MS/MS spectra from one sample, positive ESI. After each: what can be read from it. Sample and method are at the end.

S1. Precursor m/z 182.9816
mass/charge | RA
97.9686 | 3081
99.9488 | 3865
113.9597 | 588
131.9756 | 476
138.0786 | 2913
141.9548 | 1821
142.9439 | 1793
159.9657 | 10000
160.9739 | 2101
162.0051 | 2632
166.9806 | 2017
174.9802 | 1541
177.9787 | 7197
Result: Reads as inorganic or metal-containing ion. This scan alone may not settle the call. Retention 1.8 min.

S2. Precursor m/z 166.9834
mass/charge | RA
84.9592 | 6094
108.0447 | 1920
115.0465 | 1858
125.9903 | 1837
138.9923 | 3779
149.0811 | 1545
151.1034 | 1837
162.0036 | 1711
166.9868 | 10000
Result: Reads as inorganic or metal-containing ion. This scan alone may not settle the call. Retention 1.6 min.

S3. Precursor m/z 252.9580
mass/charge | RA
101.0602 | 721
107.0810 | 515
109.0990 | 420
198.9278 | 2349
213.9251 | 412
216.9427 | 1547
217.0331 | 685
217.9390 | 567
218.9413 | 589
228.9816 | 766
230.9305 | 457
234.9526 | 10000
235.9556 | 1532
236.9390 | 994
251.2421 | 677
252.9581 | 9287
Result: Reads as inorganic or metal-containing ion. Retention 1.6 min.

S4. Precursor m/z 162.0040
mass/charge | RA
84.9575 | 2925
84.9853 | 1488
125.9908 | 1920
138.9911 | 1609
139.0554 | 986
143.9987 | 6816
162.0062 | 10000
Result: Reads as inorganic or metal-containing ion. This scan alone may not settle the call. Retention 1.6 min.

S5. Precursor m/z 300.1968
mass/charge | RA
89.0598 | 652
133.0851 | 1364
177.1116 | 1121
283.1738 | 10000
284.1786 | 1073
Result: Ion formula probably C19H26NO2+. Retention 2.1 min.

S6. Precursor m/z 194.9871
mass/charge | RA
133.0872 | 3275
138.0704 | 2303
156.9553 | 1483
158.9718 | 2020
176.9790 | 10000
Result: Reads as inorganic or metal-containing ion. This scan alone may not settle the call. Retention 1.6 min.

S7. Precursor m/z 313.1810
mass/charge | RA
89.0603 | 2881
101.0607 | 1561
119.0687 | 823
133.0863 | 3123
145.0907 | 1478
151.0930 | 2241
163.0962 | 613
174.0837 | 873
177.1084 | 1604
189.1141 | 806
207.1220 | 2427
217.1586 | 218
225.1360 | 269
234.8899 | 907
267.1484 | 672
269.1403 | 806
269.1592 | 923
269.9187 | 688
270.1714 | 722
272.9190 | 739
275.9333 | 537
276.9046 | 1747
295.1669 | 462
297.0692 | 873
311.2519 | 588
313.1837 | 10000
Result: Ion formula probably C20H25O3+. This ion alone may not settle the call. Retention 2.0 min.

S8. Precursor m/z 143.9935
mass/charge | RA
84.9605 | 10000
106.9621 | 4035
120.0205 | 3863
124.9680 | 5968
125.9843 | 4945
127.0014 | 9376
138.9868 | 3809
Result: Reads as inorganic or metal-containing ion. Retention 1.7 min.

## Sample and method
Organism: Homo sapiens
Instrument: maXis
Study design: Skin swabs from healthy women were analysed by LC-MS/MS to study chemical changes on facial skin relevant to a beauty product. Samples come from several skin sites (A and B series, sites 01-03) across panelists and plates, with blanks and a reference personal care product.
Method: C18 reverse phase, ESI positive, maXis
Material: facial skin swab
Clinical group: healthy
Extract: ethanol-water 1:1
Data set: Shiseido skin samples
Tags: skin, beauty products
